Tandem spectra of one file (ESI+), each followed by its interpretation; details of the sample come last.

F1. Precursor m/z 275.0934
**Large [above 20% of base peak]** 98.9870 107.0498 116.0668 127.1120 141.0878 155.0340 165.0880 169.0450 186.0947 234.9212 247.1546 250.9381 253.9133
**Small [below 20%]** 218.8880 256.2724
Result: Best ion formula, uncertain: C15H15O5+. A better scan would help confirm this. Some main peaks are unassigned, so the spectrum may be mixed. RT = 3.3 min

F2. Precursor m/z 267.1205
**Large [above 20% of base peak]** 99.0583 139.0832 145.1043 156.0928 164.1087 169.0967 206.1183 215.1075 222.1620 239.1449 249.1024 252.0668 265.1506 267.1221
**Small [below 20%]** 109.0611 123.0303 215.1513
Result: Composition C12H20NaO5+; not identified further. This ion alone may not settle the call. Some main peaks are unassigned, so the spectrum may be mixed. RT = 3.5 min

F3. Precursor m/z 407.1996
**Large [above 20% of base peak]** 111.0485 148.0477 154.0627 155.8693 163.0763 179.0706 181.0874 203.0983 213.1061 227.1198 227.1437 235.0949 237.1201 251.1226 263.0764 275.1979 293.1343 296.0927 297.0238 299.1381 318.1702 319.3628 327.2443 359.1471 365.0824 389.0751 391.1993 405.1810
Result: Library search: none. Formula candidates: C21H28FN2O5+ 0.24. Mass differences fit SO3 to 327.2443. RT = 3.8 min

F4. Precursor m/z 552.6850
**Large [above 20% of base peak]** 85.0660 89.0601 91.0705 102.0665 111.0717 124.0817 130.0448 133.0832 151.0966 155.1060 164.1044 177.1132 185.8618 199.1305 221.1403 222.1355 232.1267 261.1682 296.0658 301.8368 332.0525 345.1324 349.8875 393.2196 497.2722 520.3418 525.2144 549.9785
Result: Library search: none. No confident formula. Fragments with one fitting formula: 89.0601 C4H9O2+, 85.0660 C5H9O+. Commonly read as 89.0601 (polyethylene glycol unit), though other structures fit. RT = 3.9 min

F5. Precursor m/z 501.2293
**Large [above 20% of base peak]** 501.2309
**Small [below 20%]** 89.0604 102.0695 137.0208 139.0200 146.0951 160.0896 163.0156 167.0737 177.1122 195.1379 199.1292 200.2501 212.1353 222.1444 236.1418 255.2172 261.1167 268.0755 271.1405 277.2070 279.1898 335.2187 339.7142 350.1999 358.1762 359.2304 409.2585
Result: Best ion formula, uncertain: C22H38NaO11+. This ion alone may not settle the call. RT = 4.4 min

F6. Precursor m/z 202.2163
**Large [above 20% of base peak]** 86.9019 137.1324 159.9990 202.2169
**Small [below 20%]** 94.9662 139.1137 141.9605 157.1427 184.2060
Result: Best ion formula, uncertain: C12H28NO+. RT = 4.5 min

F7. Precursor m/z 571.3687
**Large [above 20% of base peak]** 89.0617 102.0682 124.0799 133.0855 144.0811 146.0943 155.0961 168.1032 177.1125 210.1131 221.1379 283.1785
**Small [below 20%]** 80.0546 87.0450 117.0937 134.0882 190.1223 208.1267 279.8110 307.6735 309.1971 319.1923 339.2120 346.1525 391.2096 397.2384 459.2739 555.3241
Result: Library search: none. No confident formula. Fragments with one fitting formula: 168.1032 C9H14NO2+, 144.0811 C10H10N+, 87.0450 C4H7O2+. RT = 4.7 min

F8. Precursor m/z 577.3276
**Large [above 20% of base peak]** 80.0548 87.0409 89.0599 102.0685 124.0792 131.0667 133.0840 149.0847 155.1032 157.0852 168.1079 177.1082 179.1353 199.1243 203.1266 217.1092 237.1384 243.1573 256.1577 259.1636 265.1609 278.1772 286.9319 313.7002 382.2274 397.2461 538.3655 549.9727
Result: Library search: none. No confident formula. Fragments with one fitting formula: 89.0599 C4H9O2+. Commonly read as 89.0599 (polyethylene glycol unit), though other structures fit. RT = 4.8 min

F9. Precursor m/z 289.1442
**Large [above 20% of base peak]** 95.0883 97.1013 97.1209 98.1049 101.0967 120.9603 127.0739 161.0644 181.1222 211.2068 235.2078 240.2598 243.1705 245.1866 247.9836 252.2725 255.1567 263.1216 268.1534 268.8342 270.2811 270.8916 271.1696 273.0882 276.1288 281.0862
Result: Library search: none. No confident formula. Mass differences fit H2S to 255.1567. Fragments with one fitting formula: 97.1013 C7H13+. RT = 5.5 min

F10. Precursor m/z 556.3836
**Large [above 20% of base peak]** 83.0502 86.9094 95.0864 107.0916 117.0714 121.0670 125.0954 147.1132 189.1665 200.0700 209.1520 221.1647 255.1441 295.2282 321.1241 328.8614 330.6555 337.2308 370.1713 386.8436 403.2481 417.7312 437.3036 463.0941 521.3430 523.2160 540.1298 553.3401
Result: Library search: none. No confident formula. Mass differences fit H2O + NH3 to 521.3430. Fragments with one fitting formula: 95.0864 C7H11+, 83.0502 C5H7O+. RT = 5.7 min

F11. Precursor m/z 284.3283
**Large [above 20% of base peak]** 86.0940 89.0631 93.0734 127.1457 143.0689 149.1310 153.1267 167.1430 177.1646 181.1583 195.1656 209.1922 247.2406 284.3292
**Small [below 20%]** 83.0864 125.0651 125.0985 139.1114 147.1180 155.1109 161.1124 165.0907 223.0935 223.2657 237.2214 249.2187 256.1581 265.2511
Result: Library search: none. No confident formula. Fragments with one fitting formula: 83.0864 C6H11+. RT = 6.6 min

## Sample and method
Sample origin: Homo sapiens
Instrument: maXis
Study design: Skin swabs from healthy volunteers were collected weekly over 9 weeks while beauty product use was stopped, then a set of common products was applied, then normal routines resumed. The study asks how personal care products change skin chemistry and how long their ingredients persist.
Method: C18 positive ESI, maXis Q-TOF
Clinical group: healthy
Material: skin swab, Face
Time: week 8.5
Treatment: personal products resumed
Dataset: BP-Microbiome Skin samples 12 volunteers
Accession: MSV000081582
